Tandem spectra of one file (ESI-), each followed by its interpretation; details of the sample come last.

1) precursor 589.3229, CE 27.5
intense at m/z 293.2123 [C18H29O3-].
moderate at m/z 59.0138 [C2H3O2-]; 253.0927 [C9H17O8-]; 275.2011.
faint at m/z 61.9883; 69.9010; 71.0138; 89.0246 [C3H5O3-]; 101.0245 [C4H5O3-]; 113.0244; 113.0973; 121.1023; 135.0452; 161.0249; 161.0449; 171.1017; 183.1392; 235.1697; 254.0965; 294.2161.
Annotation: A weak lead: MGMG 19:3;O, C28H48O10, [M+HCOO]-. Confidence 0.53.

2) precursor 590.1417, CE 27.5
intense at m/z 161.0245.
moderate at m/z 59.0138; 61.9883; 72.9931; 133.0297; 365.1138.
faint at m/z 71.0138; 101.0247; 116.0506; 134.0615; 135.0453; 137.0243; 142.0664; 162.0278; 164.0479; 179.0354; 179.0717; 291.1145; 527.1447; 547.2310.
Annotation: Fragments with one fitting formula: 142.0664 C10H8N-, 72.9931 C2HO3-, 59.0138 C2H3O2-.

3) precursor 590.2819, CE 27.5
intense at m/z 61.9883; 527.2861.
moderate at m/z 71.0138 [C3H3O2-]; 85.0296 [C4H5O2-]; 113.0247 [C5H5O3-]; 277.2172 [C18H29O2-]; 528.2888.
faint at m/z 59.0137 [C2H3O2-]; 72.9931; 75.0088 [C2H3O3-]; 78.9594; 87.0087; 89.0244 [C3H5O3-]; 95.0138; 99.0087 [C4H3O3-]; 103.0035; 135.0448 [C8H7O2-]; 161.0244 [C9H5O3-]; 179.0347; 249.0605; 267.0727; 289.1549.
Annotation: Tentative composition C27H44NO13-. Confidence 0.51.

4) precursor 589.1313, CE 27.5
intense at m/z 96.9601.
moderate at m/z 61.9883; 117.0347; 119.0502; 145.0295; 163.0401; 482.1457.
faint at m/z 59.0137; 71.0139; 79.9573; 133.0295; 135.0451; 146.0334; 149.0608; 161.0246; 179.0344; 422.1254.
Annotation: Fragments with one fitting formula: 119.0502 C8H7O-, 59.0137 C2H3O2-.

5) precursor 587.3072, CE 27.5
intense at m/z 59.0138 [C2H3O2-]; 161.0244 [C9H5O3-].
moderate at m/z 61.9883; 71.0138 [C3H3O2-]; 72.9931 [C2HO3-]; 73.0295 [C3H5O2-]; 83.0139 [C4H3O2-]; 89.0245 [C3H5O3-]; 101.0245 [C4H5O3-]; 113.0245 [C5H5O3-]; 117.0346 [C8H5O-]; 133.0296 [C8H5O2-]; 135.0453 [C8H7O2-]; 145.0296 [C9H5O2-]; 163.0403 [C9H7O3-]; 179.0348 [C9H7O4-]; 209.1179 [C12H17O3-].
faint at m/z 85.0294 [C4H5O2-]; 119.0502 [C8H7O-]; 283.1327; 327.1592; 501.3075 [C26H45O9- (loss of C3H2O3)].
Annotation: Tentative composition C29H47O12-. Confidence 0.83.

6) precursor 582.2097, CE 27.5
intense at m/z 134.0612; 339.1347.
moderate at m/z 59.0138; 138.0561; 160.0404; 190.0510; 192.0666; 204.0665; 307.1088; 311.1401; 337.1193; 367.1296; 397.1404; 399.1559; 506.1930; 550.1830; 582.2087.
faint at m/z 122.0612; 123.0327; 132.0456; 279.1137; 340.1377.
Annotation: Fragments with one fitting formula: 138.0561 C7H8NO2-, 122.0612 C7H8NO-, 59.0138 C2H3O2-.

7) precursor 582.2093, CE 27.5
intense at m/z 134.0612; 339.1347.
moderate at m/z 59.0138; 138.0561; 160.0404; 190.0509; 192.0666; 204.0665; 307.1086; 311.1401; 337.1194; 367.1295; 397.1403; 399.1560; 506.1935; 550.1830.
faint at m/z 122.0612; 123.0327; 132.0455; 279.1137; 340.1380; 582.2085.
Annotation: Neutral losses: CH4O to 550.1830. Fragments with one fitting formula: 138.0561 C7H8NO2-, 132.0455 C8H6NO-, 122.0612 C7H8NO-, 59.0138 C2H3O2-.

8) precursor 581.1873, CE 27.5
intense at m/z 72.9931 [C2HO3-]; 135.0453 [C8H7O2-]; 197.0455 [C9H9O5-]; 359.0981 [C15H19O10-]; 581.1863 [C27H33O14- precursor].
moderate at m/z 59.0138 [C2H3O2-]; 71.0139 [C3H3O2-]; 109.0294 [C6H5O2-]; 123.0453 [C7H7O2-]; 137.0247 [C7H5O3-]; 175.0399 [C10H7O3-]; 177.0194 [C9H5O4-]; 178.0274 [C9H6O4-•]; 179.0350 [C9H7O4-]; 192.0427 [C10H8O4-•]; 193.0504 [C10H9O4-]; 371.1132; 387.1660 [C18H27O9- (loss of C9H6O5)].
faint at m/z 61.9882; 93.0347 [C6H5O-]; 101.0244 [C4H5O3-]; 177.0923 [C11H13O2-].
Annotation: Ion C27H33O14-, likely [M-H]- of C27H34O14; structure open. Confidence 0.89.

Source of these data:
Species named by the depositors: Perilla frutescens
MS platform: Q Exactive
Study: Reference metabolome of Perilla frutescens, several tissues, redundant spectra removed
